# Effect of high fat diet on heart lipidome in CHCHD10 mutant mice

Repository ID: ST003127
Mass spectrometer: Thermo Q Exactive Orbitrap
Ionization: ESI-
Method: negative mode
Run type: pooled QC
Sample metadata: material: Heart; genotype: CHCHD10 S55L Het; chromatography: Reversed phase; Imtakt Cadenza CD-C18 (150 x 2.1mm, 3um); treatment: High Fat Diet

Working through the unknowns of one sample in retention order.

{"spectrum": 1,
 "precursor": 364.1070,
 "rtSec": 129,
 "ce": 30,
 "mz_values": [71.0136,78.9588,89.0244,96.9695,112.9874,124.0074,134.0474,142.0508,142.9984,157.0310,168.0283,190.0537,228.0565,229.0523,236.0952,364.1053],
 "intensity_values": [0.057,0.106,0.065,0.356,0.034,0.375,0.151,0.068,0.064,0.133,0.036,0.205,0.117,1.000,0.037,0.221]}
Not annotated.

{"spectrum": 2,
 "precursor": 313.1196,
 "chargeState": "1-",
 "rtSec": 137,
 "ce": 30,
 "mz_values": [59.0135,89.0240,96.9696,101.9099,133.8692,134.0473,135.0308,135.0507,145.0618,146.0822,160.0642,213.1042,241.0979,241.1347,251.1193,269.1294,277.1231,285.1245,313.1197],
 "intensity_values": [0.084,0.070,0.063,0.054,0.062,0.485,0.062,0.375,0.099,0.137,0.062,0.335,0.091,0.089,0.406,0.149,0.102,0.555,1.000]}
Losses from the precursor: CO to 285.1245, CO2 to 269.1294.

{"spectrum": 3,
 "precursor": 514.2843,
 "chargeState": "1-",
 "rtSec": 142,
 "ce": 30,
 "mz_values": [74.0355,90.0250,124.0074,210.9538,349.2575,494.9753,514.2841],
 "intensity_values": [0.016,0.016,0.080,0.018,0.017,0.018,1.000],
 "label": ["","","C2H6NO3S-","","C22H37OS-","","precursor"]}
Ion formula probably C26H44NO7S-.
Candidates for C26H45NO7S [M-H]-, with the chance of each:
  CC(CCC(=O)NCCS(=O)(=O)O)C1CCC2C3(O)CCC4CC(O)CCC4(C)C3CC(O)C12C 16%
  CC(CCC(=O)NCCS(=O)(=O)O)C1CCC2C3CC(O)C4CC(O)CCC4(C)C3CC(O)C12C 9%
  taurohyocholic acid, CC(CCC(=O)NCCS(=O)(=O)O)C1CCC2C3C(O)C(O)C4CC(O)CCC4(C)C3CCC12C 9%
  something else 66%

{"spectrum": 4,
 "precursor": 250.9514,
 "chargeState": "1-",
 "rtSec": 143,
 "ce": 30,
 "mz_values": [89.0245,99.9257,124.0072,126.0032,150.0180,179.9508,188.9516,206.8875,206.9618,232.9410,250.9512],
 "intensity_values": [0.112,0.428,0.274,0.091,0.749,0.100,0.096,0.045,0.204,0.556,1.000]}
Reads as inorganic or metal-containing ion.

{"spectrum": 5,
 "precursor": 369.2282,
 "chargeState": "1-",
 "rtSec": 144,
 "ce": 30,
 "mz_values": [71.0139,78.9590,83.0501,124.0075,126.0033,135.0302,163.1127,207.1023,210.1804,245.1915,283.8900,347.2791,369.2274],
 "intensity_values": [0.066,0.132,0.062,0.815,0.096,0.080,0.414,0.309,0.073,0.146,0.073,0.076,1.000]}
No annotation.

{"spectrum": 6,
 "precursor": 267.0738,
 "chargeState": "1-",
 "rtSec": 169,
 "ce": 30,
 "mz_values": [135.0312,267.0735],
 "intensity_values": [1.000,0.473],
 "label": ["C5H3N4O-","precursor"]}
C10H11N4O5-; most likely C10H12N4O5 as [M-H]-. No structure assigned. This scan alone may not settle the call.
Candidates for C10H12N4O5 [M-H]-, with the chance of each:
  Inosine, O=c1nc[nH]c2c1ncn2C1OC(CO)C(O)C1O 31%
  Allopurinol riboside, OCC1OC(n2ncc3c(O)ncnc32)C(O)C1O 9%
  something else 60%

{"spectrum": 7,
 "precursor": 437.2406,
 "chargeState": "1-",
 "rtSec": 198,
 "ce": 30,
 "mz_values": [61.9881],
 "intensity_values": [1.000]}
Ranked ion formulas (unconfirmed): C21H33N4O6- (65% of fragment height).

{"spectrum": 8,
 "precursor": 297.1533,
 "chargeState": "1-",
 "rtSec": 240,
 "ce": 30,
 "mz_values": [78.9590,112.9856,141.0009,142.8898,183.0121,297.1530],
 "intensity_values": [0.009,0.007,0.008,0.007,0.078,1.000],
 "label": ["","","C6H5O2S-","","C8H7O3S-","precursor"]}
Ion formula probably C16H25O3S-.
Candidates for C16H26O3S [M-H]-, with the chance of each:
  4-decan-3-ylbenzenesulfonic acid, CCCCCCCC(CC)c1ccc(S(=O)(=O)O)cc1 13%
  something else 87%

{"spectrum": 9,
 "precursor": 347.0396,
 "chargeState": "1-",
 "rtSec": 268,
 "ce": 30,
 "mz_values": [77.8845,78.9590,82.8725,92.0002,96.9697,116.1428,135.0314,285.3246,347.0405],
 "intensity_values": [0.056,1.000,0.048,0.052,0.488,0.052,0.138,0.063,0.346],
 "label": ["","O3P- metaphosphate","","","H2O4P- dihydrogen phosphate","","C5H3N4O- (piece *n1cnc2c(=O)nc[nH]c21)","","precursor"]}
Likely Inosine-5'-monophosphate, O=c1nc[nH]c2c1ncn2C1OC(COP(=O)(O)O)C(O)C1O (C10H13N4O8P, [M-H]-).
Candidates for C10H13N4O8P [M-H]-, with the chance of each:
  Inosine-5'-monophosphate, O=c1nc[nH]c2c1ncn2C1OC(COP(=O)(O)O)C(O)C1O 90%
  something else 10%

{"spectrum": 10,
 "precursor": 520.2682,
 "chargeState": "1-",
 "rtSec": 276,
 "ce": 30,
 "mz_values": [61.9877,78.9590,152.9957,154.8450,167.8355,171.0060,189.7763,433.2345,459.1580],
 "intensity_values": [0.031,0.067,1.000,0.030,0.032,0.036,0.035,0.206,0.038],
 "label": ["","O3P-","C3H6O5P-","","","","","",""]}
Tentatively the lipid LPS 18:2 (C24H44NO9P, [M-H]-).

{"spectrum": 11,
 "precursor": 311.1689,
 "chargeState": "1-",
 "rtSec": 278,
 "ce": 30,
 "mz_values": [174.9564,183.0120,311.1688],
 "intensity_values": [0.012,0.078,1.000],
 "label": ["","C8H7O3S-","precursor"]}
Tentatively 4-undecan-2-ylbenzenesulfonic acid, CCCCCCCCCC(C)c1ccc(S(=O)(=O)O)cc1 or a related isomer (C17H28O3S, [M-H]-). Likely class: Benzene and substituted derivatives. This scan alone may not settle the call.
Candidates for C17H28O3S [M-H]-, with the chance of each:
  4-undecan-2-ylbenzenesulfonic acid, CCCCCCCCCC(C)c1ccc(S(=O)(=O)O)cc1 14%
  4-undecan-3-ylbenzenesulfonic acid, CCCCCCCCC(CC)c1ccc(S(=O)(=O)O)cc1 4%
  C11-LAS, CCCCCCC(CCCC)c1ccc(S(=O)(=O)O)cc1 3%
  something else 79%

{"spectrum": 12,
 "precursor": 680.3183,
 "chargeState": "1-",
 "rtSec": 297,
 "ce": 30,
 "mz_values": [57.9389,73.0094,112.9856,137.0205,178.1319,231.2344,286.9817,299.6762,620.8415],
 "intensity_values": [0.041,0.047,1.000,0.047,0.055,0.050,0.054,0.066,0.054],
 "label": ["","","C2H2NaO4-","","","","","",""]}
Ion formula probably C32H52NNaO11P-. This ion alone may not settle the call.

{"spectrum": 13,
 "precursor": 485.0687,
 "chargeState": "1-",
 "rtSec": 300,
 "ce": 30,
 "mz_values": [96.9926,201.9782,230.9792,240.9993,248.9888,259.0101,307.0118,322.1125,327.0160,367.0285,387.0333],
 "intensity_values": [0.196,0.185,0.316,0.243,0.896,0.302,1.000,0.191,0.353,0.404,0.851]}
Ranked ion formulas (unconfirmed): C19H21N2O9S2- (100% of fragment height).

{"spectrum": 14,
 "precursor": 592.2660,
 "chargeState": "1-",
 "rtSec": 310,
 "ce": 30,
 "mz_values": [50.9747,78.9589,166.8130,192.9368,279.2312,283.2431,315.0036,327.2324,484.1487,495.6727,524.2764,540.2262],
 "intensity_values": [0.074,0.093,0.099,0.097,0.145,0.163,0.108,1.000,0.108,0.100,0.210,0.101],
 "label": ["","O3P-","","","C16H32NaO2-","C21H31-","","C22H31O2-","","","",""]}
Tentatively the lipid LPE 22:6 (C27H44NO7P, [M-H+HCOONa]-). This ion alone may not settle the call.

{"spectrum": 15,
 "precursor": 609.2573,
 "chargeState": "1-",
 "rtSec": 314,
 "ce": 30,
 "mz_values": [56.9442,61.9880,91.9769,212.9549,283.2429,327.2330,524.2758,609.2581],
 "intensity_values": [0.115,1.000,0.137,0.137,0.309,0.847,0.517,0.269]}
Not annotated.

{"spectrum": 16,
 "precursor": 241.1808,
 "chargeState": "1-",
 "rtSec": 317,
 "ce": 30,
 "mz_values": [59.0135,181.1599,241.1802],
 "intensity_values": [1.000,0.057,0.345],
 "label": ["C2H3O2-","C12H21O- (loss of C2H4O2)","precursor"]}
C14H25O3-; most likely C14H26O3 as [M-H]-. No structure assigned.
